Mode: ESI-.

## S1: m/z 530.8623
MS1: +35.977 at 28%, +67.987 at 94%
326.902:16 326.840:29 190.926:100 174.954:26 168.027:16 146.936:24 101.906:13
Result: Likely inorganic or metal-containing ion. RT 14.0 min. Energy setting: 25.

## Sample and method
Organism or sample type: Mus musculus
MS platform: Thermo Q Exactive Plus Orbitrap
This injection: genotype: wild type; material: liver; time: 16 weeks; method: negative mode, reversed phase C18; treatment: normal diet; chromatography: Reversed phase; ACQUITY UPLC CSH C18 (100 x 2.1mm,1.7um)
Project: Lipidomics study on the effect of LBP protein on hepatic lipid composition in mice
